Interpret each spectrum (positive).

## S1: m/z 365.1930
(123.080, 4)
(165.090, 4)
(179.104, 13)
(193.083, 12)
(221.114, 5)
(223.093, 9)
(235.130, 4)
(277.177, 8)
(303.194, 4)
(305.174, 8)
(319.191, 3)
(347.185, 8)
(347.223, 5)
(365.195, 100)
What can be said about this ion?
Ranked ion formulas (unconfirmed): C18H30NaO6+ (score 0.42, explains 69%). Fragments with one fitting formula: 123.080 C8H11O+. RT = 7.4 min

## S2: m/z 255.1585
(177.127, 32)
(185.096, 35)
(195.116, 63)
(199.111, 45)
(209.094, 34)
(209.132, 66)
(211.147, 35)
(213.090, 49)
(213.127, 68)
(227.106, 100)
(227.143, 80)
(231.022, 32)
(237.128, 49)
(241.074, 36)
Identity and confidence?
The ion is C14H23O4+. A better scan would help confirm this. RT = 6.8 min

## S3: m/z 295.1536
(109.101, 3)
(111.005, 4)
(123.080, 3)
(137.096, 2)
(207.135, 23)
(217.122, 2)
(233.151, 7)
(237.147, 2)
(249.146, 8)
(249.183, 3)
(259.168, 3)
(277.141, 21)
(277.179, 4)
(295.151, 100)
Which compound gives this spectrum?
Fragments: 237.147 C14H21O3+, 217.122 C14H17O2+, 123.080 C8H11O+, 109.101 C8H13+. Likely formula C16H22O5 ([M+H]+, ion C16H23O5+). RT = 6.8 min

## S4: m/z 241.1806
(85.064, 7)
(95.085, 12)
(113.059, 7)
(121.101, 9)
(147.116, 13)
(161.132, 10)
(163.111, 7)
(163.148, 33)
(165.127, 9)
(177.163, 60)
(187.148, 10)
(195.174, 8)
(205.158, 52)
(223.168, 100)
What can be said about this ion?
Losses from the precursor: 2 H2O to 205.158, 3 H2O to 187.148, CH2O2 + H2O to 177.163. Fragments with one fitting formula: 165.127 C11H17O+, 163.148 C12H19+, 121.101 C9H13+, 113.059 C6H9O2+, 95.085 C7H11+, 85.064 C5H9O+. RT = 7.6 min

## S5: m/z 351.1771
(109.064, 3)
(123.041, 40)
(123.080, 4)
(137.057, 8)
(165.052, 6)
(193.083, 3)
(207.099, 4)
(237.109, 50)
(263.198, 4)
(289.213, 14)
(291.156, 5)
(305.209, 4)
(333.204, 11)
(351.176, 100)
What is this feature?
Fragment formulas: 237.109 C11H18NaO4+, 123.041 C5H8NaO2+. Likely formula C17H28O6 ([M+Na]+, ion C17H28NaO6+). Confidence 0.72. RT = 7.7 min

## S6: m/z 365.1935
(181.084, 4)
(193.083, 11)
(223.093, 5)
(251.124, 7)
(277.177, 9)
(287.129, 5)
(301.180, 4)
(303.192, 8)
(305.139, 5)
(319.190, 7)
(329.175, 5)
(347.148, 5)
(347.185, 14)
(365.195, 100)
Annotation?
Fragments: 347.185 C20H27O5+, 319.190 C19H27O4+. Best ion formula, uncertain: C20H29O6+. RT = 6.4 min

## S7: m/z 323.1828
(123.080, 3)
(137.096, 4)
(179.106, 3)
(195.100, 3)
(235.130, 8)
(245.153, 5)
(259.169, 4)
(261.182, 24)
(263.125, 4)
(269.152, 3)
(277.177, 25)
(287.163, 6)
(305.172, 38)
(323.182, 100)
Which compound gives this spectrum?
Ranked ion formulas (unconfirmed): C16H28NaO5+ (score 0.41, explains 77%). Losses from the precursor: H2O to 305.172, CH2O2 to 277.177. Fragments with one fitting formula: 137.096 C9H13O+, 123.080 C8H11O+. RT = 6.9 min

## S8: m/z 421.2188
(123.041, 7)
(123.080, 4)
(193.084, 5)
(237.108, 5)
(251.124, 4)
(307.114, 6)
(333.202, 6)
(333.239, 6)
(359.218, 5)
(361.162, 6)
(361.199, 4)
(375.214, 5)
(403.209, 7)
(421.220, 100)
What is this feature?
Fragments: 333.202 C18H30NaO4+, 307.114 C14H20NaO6+, 123.041 C5H8NaO2+. Likely formula C21H34O7 ([M+Na]+, ion C21H34NaO7+). Confidence 0.85. RT = 7.3 min

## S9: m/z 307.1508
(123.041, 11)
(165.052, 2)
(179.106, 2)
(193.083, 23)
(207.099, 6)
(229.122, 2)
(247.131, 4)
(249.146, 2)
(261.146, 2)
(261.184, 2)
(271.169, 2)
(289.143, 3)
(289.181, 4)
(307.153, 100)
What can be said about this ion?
Losses from the precursor: CH2O2 to 261.146. RT = 6.9 min

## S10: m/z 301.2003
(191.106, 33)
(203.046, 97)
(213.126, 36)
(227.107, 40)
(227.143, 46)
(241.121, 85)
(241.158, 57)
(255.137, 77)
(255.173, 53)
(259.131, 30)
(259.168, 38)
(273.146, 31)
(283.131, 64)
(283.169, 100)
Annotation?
The ion is C16H29O5+. This ion alone may not settle the call. RT = 7.1 min

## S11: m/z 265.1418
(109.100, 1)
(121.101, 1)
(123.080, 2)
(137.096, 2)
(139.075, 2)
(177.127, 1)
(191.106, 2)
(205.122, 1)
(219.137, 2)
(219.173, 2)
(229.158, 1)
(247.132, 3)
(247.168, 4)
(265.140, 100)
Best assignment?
Losses from the precursor: H2O to 247.132, CH2O2 to 219.137, C2H4O2 to 205.122. Fragments with one fitting formula: 139.075 C8H11O2+, 137.096 C9H13O+, 123.080 C8H11O+, 121.101 C9H13+, 109.100 C8H13+. RT = 7.3 min

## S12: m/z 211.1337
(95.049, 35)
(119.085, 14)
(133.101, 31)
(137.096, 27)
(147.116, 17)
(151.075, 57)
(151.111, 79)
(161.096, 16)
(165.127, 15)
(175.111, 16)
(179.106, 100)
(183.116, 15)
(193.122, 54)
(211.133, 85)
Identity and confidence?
Losses from the precursor: H2O to 193.122, CH4O to 179.106, CH2O2 to 165.127, C2H4O2 to 151.111. Fragments with one fitting formula: 165.127 C11H17O+, 151.111 C10H15O+, 151.075 C9H11O2+, 147.116 C11H15+, 137.096 C9H13O+, 133.101 C10H13+, 119.085 C9H11+, 95.049 C6H7O+. RT = 6.8 min

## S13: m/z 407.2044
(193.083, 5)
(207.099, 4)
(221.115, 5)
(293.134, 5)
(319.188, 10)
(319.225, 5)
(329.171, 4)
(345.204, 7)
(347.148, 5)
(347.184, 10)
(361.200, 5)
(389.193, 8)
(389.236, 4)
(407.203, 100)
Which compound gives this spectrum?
Assigned ions: 389.193 C22H29O6+, 347.184 C20H27O5+. Best ion formula, uncertain: C22H31O7+. RT = 7.0 min

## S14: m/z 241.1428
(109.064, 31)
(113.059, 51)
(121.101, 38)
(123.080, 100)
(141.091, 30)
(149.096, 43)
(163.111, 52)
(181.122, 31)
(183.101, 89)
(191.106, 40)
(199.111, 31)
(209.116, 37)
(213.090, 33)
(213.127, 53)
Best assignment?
Peaks explained: 183.101 C10H15O3+, 163.111 C11H15O+, 123.080 C8H11O+, 113.059 C6H9O2+. Likely formula C13H20O4 ([M+H]+, ion C13H21O4+). Confidence 0.85. RT = 7.0 min

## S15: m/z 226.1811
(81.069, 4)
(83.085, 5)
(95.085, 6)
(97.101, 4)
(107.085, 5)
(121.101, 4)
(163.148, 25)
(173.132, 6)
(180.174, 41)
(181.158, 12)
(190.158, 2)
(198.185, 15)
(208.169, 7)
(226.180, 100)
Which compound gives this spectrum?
Losses from the precursor: CO to 198.185, CH3NO to 181.158, CH2O2 to 180.174. Fragments with one fitting formula: 163.148 C12H19+, 121.101 C9H13+, 107.085 C8H11+, 97.101 C7H13+, 95.085 C7H11+, 83.085 C6H11+, 81.069 C6H9+. RT = 6.6 min

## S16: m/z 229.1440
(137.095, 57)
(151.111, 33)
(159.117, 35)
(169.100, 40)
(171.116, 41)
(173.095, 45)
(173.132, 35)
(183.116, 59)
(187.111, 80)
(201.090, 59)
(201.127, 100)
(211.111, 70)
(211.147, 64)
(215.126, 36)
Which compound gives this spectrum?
Fragments with one fitting formula: 173.132 C13H17+, 171.116 C13H15+, 169.100 C13H13+, 151.111 C10H15O+, 137.095 C9H13O+. RT = 7.1 min

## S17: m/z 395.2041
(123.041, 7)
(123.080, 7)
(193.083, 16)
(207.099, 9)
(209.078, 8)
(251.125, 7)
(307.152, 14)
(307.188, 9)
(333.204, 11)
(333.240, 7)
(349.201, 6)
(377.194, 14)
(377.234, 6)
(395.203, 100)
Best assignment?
Assigned ions: 377.194 C21H29O6+, 333.204 C20H29O4+. Best ion formula, uncertain: C21H31O7+. Confidence 0.77. RT = 7.1 min

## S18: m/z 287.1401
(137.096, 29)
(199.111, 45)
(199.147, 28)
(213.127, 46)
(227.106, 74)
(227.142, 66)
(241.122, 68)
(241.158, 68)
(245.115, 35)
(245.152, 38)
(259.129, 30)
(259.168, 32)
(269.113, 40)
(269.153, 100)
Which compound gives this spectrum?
Fragments with one fitting formula: 137.096 C9H13O+. RT = 7.0 min

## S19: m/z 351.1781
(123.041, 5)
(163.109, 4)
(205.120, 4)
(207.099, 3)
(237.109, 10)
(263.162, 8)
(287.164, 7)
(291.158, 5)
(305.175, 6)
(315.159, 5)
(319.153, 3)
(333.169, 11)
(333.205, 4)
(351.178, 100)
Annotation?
Best ion formula, uncertain: C19H27O6+. A better scan would help confirm this. RT = 6.6 min

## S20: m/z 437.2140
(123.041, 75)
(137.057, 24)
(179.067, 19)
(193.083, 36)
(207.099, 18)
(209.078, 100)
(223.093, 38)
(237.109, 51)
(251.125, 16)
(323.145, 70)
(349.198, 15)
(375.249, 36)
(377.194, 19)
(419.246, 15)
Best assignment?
Ranked ion formulas (unconfirmed): C21H34NaO8+ (score 0.34, explains 80%). RT = 7.4 min

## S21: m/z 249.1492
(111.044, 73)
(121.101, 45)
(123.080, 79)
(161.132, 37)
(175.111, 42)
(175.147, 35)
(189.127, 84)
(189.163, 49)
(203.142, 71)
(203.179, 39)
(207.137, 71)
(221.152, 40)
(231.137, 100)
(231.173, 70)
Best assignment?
Losses from the precursor: H2O to 231.137, C2H2O to 207.137, CH2O2 to 203.142, C2H4O2 to 189.127. Fragments with one fitting formula: 161.132 C12H17+, 123.080 C8H11O+, 121.101 C9H13+, 111.044 C6H7O2+. RT = 7.4 min

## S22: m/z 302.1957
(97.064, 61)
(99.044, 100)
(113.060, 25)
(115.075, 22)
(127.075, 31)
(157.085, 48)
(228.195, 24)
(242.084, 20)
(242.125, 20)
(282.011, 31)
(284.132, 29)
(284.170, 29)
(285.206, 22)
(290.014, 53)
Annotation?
Fragment formulas: 228.195 C13H26NO2+, 157.085 C8H13O3+, 127.075 C7H11O2+, 113.060 C6H9O2+, 99.044 C5H7O2+, 97.064 C6H9O+. Best ion formula, uncertain: C15H28NO5+. Confidence 0.82. RT = 6.8 min

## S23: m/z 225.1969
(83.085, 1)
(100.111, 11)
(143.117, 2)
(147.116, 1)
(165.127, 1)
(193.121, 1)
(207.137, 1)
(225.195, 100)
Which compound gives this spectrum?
Fragments with one fitting formula: 165.127 C11H17O+, 143.117 C7H15N2O+, 100.111 C6H14N+, 83.085 C6H11+. RT = 7.6 min

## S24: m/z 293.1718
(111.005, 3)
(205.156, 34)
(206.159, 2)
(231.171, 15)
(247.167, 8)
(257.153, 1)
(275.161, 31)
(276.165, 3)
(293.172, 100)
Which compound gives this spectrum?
Assigned ions: 275.161 C15H24NaO3+, 247.167 C14H24NaO2+, 231.171 C14H24NaO+, 205.156 C12H22NaO+. Likely formula C15H26O4 ([M+Na]+, ion C15H26NaO4+). Confidence 0.84. RT = 6.8 min

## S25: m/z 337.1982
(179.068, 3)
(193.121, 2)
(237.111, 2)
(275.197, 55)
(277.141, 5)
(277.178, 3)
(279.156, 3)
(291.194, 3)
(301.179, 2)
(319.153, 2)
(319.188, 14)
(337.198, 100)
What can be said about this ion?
Ranked ion formulas (unconfirmed): C17H30NaO5+ (score 0.23, explains 64%). Losses from the precursor: H2O to 319.188. RT = 7.2 min

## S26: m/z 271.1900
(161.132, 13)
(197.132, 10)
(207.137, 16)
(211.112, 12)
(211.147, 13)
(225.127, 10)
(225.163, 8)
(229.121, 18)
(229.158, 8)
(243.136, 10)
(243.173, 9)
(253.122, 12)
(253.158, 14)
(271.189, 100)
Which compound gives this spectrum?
Best ion formula, uncertain: C15H27O4+. This ion alone may not settle the call. RT = 7.7 min

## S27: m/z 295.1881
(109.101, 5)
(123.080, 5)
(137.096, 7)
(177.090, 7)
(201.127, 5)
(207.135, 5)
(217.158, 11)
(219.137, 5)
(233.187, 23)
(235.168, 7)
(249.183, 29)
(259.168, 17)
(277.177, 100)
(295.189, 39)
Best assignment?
Losses from the precursor: H2O to 277.177, CH2O2 to 249.183. Fragments with one fitting formula: 137.096 C9H13O+, 123.080 C8H11O+, 109.101 C8H13+. RT = 7.3 min

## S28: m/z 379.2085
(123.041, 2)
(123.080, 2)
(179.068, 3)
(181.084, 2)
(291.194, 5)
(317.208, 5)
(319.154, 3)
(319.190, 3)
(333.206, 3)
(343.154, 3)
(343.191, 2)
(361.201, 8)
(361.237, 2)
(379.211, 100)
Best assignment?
Fragments with one fitting formula: 123.080 C8H11O+. RT = 7.4 min

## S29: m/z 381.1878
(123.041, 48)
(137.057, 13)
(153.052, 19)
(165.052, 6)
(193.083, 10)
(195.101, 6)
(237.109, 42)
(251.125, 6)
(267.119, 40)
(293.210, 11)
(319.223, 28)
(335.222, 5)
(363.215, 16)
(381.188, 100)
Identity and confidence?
Fragments: 237.109 C11H18NaO4+, 123.041 C5H8NaO2+. Best ion formula, uncertain: C18H30NaO7+. Confidence 0.80. RT = 7.2 min

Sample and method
Source given for the study: environmental samples
Instrument: Q Exactive
Study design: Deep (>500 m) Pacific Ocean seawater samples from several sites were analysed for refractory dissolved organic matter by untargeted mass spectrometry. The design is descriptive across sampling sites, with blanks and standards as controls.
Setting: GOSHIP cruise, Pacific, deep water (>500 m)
Material: deep seawater dissolved organic matter
Title: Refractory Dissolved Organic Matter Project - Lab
